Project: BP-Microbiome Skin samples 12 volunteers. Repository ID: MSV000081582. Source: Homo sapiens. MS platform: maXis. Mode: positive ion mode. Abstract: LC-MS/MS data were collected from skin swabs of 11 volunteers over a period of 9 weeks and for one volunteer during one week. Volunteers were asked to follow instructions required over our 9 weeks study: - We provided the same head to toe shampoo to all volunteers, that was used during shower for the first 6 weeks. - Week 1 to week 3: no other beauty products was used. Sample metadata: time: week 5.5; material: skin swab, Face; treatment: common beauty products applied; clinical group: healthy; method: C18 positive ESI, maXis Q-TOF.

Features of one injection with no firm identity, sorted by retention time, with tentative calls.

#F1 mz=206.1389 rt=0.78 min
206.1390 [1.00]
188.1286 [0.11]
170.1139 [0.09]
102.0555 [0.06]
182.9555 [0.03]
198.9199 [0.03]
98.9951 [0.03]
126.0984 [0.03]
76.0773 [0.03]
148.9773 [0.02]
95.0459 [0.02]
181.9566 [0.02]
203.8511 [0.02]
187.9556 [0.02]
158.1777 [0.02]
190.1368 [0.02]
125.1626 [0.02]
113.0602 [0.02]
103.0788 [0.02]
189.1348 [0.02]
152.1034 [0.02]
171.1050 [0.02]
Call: Ion C9H20NO4+, likely [M+H]+ of C9H19NO4; structure open.

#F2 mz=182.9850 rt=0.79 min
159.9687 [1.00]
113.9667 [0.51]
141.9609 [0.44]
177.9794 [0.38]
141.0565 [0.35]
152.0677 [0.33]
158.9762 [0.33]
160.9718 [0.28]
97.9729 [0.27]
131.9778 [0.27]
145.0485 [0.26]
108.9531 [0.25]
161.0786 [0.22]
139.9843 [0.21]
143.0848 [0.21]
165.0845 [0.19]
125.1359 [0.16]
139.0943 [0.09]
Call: Reads as inorganic or metal-containing ion. Estimated probability 0.80.

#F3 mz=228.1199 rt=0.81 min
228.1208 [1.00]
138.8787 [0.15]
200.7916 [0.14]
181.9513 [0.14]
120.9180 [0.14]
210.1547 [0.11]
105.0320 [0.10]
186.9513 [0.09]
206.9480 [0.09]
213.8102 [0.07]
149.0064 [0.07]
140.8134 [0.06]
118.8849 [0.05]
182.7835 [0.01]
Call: The ion is C9H19NNaO4+. Another ion of the same compound would help confirm this.

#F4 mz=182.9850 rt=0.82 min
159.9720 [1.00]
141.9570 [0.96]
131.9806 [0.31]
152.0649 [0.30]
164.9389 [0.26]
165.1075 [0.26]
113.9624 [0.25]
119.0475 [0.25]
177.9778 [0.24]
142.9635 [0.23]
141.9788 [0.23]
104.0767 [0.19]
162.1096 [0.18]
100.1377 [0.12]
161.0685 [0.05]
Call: Reads as inorganic or metal-containing ion. A better scan would help confirm this. Estimated probability 0.78.

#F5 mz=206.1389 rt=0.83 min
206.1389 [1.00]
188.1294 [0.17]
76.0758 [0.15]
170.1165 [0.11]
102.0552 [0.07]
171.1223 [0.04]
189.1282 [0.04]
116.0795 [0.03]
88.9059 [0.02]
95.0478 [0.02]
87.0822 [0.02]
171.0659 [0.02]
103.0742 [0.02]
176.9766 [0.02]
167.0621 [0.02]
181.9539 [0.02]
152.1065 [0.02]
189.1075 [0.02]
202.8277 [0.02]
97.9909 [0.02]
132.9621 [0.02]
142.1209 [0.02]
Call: [M+H]+ of C9H19NO4; best candidate, uncertain: Dexpanthenol, CC(C)(CO)C(O)C(=O)NCCCO. A better scan would help confirm this. Estimated probability 0.52.
Peak formulas, by exact mass: 76.0758 C3H10NO+ loss of C6H10O3; 95.0478 C6H7O+ loss of C3H13NO3; 102.0552 C4H8NO2+ loss of C5H12O2; 103.0742 C5H11O2+ loss of C4H9NO2; 152.1065 C9H14NO+ loss of 3 H2O; 170.1165 C9H16NO2+ loss of 2 H2O; 188.1294 C9H18NO3+ loss of H2O; 206.1389 precursor
Candidates for C9H19NO4 [M+H]+, with the chance of each: Dexpanthenol, CC(C)(CO)C(O)C(=O)NCCCO (0.52); 2,4-dihydroxy-N-(3-hydroxypropyl)-2,3-dimethylbutanamide, CC(CO)C(C)(O)C(=O)NCCCO (0.04); other (0.44)

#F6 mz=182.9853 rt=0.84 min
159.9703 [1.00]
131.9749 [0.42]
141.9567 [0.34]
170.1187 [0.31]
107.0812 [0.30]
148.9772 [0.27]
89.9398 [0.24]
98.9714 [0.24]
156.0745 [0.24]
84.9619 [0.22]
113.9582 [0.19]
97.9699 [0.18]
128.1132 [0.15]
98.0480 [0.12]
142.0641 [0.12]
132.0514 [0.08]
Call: Reads as inorganic or metal-containing ion. A better scan would help confirm this. Estimated probability 0.74.

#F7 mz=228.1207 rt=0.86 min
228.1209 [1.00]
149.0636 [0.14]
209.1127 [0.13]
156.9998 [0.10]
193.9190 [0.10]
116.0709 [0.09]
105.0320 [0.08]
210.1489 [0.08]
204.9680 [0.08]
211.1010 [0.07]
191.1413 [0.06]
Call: The ion is C9H19NNaO4+. Another ion of the same compound would help confirm this.

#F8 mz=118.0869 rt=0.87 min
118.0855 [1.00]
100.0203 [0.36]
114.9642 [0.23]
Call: The ion is C5H12NO2+.

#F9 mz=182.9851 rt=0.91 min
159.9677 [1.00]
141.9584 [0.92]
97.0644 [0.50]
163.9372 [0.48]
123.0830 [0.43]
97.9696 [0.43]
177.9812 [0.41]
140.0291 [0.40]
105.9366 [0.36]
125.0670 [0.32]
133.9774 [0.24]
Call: Reads as inorganic or metal-containing ion. A better scan would help confirm this. Estimated probability 0.78.

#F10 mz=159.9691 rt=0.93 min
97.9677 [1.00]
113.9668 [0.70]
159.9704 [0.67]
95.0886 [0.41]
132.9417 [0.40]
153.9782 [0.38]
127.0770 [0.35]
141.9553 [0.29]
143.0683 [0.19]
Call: Tentative composition C4H2NO4S+. A better scan would help confirm this.

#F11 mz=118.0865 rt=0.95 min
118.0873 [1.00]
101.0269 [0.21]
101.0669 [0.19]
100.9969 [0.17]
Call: Tentative composition C5H12NO2+.

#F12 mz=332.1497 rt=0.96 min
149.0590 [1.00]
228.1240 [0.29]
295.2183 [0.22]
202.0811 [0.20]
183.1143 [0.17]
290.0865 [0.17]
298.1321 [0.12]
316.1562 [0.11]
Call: Tentative composition C18H22NO5+. Estimated probability 0.59.
Peak formulas, by exact mass: 149.0590 C9H9O2+ loss of C9H13NO3; 228.1240 C11H18NO4+ loss of C7H4O

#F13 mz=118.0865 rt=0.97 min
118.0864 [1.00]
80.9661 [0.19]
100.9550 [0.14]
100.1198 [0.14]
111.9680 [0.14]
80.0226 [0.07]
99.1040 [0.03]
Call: Tentative composition C5H12NO2+.

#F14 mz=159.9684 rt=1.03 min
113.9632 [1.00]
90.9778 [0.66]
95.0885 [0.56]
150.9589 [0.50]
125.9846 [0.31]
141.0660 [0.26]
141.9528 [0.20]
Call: Tentative composition C4H2NO4S+. A better scan would help confirm this. Some main peaks are unassigned, so the spectrum may be mixed.

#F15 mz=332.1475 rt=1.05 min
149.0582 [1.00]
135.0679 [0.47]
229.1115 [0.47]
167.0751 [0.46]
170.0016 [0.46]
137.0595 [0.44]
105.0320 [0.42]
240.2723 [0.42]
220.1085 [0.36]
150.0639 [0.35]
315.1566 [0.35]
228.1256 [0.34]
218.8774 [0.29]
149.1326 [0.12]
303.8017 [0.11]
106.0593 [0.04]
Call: The ion is C18H22NO5+. A better scan would help confirm this. Estimated probability 0.92.
Peak formulas, by exact mass: 105.0320 C7H5O+; 137.0595 C8H9O2+ loss of C10H13NO3; 149.0582 C9H9O2+ loss of C9H13NO3; 149.1326 C11H17+ loss of C7H5NO5

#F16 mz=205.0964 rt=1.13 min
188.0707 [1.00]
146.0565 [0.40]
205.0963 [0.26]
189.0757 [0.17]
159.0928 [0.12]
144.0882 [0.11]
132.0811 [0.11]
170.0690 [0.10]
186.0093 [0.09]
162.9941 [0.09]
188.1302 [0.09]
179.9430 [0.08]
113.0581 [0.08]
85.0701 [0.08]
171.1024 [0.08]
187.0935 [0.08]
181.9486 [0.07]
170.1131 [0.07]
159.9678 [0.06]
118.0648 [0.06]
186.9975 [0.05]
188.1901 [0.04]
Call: Ion C11H13N2O2+, likely [M+H]+ of C11H12N2O2; structure open. Estimated probability 0.90.
Peak formulas, by exact mass: 118.0648 C8H8N+ loss of C3H5NO2; 132.0811 C9H10N+ loss of C2H3NO2; 159.0928 C10H11N2+ loss of CH2O2; 188.0707 C11H10NO2+ loss of NH3; 205.0963 precursor
Candidates for C11H12N2O2 [M+H]+, with the chance of each: Tryptophan, NC(Cc1c[nH]c2ccccc12)C(=O)O (0.24); 2-(1H-indol-3-ylmethylamino)acetic acid, O=C(O)CNCc1c[nH]c2ccccc12 (0.03); other (0.73)

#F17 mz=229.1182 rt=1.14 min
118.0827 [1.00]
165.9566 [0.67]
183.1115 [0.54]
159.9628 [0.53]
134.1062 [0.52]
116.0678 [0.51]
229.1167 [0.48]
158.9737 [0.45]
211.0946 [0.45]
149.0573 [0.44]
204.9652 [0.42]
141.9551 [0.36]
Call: The ion is C10H17N2O4+. A better scan would help confirm this. Some main peaks are unassigned, so the spectrum may be mixed.

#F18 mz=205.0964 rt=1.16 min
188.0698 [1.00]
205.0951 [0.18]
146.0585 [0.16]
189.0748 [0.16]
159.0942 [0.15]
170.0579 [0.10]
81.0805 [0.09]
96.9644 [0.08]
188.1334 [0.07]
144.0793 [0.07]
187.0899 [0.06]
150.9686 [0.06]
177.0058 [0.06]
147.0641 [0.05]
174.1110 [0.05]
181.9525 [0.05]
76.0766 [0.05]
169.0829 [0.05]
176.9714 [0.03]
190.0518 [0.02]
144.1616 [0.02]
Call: Ion C11H13N2O2+, likely [M+H]+ of C11H12N2O2; structure open. A better scan would help confirm this. Estimated probability 0.85.
Peak formulas, by exact mass: 144.0793 C10H10N+ loss of CH3NO2; 146.0585 C9H8NO+ loss of C2H5NO; 188.0698 C11H10NO2+ loss of NH3; 205.0951 precursor
Candidates for C11H12N2O2 [M+H]+, with the chance of each: Tryptophan, NC(Cc1c[nH]c2ccccc12)C(=O)O (0.21); 2-(1H-indol-3-ylmethylamino)acetic acid, O=C(O)CNCc1c[nH]c2ccccc12 (0.11); other (0.68)

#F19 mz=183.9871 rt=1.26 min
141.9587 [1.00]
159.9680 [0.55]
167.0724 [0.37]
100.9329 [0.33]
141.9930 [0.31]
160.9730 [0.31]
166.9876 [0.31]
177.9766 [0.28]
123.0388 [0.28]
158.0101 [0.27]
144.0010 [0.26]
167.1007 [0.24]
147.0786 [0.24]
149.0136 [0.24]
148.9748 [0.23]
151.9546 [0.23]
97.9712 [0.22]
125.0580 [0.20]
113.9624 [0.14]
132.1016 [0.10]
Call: Reads as inorganic or metal-containing ion. A better scan would help confirm this. Estimated probability 0.78.

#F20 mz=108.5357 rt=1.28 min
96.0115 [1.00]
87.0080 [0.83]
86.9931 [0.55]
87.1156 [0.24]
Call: Reads as inorganic or metal-containing ion. A better scan would help confirm this. Estimated probability 0.58.

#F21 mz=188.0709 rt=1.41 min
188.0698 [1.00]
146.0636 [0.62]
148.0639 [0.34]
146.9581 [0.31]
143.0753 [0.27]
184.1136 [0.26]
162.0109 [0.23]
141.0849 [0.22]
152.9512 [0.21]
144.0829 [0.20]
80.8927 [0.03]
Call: Tentative composition C11H10NO2+. Some main peaks are unassigned, so the spectrum may be mixed.

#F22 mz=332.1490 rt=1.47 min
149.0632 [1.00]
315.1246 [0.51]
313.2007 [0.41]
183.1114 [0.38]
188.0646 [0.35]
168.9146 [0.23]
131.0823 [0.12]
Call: Tentative composition C18H22NO5+. A better scan would help confirm this. Some main peaks are unassigned, so the spectrum may be mixed.
